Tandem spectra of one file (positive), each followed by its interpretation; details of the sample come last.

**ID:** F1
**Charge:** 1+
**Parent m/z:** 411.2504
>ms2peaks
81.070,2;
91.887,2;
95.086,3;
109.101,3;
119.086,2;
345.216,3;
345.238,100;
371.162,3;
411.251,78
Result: Ion formula C24H36NaO4+; adduct and structure open. This ion alone may not settle the call. RT 6.0 min.

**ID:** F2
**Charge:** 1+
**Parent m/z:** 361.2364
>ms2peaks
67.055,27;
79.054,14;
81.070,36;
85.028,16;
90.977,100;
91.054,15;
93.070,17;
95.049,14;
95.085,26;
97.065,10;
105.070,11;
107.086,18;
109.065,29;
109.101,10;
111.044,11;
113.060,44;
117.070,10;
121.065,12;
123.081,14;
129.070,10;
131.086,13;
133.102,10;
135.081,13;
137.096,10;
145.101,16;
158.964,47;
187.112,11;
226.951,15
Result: Peaks explained: 113.060 C6H9O2+, 109.065 C7H9O+, 81.070 C6H9+, 67.055 C5H7+. Tentative composition C22H33O4+. Estimated probability 0.57. RT 5.4 min.

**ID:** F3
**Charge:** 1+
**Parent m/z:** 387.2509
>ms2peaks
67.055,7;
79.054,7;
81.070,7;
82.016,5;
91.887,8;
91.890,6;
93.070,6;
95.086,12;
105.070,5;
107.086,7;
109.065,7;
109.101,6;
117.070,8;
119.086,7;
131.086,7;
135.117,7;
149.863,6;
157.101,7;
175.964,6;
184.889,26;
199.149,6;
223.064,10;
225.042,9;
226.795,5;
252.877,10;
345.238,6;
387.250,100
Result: Assigned ions: 157.101 C12H13+, 131.086 C10H11+, 117.070 C9H9+, 107.086 C8H11+, 95.086 C7H11+, 81.070 C6H9+. Tentative composition C22H36NaO4+. RT 6.1 min.

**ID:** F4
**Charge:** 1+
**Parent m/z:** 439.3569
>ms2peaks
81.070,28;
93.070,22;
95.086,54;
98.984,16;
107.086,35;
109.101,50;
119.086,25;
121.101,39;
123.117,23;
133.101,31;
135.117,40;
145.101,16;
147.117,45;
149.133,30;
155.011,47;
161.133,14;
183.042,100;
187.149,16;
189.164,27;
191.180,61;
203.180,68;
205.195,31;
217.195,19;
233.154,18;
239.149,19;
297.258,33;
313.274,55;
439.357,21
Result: Fragment formulas: 203.180 C15H23+, 191.180 C14H23+. Ion formula C30H47O2+; adduct and structure open. Estimated probability 0.98. RT 6.8 min.

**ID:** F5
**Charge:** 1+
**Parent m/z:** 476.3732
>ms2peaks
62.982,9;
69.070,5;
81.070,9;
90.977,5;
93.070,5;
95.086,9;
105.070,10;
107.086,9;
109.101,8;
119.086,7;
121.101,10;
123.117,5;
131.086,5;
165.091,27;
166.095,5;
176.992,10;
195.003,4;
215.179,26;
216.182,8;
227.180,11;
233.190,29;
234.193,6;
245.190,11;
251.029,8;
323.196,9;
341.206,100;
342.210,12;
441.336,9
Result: Low-mass fragments fit 165.091 C10H13O2+, 121.101 C9H13+, 105.070 C8H9+. RT 5.5 min.

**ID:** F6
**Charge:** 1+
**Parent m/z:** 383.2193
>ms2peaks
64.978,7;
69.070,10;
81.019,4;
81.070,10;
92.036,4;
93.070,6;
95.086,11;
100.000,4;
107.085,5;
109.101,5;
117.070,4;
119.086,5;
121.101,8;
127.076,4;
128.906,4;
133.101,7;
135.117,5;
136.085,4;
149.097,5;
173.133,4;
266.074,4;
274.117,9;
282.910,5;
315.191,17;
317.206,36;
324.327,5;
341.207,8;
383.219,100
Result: Fragments: 95.086 C7H11+, 81.070 C6H9+, 69.070 C5H9+. Tentative composition C22H32NaO4+. RT 5.5 min.
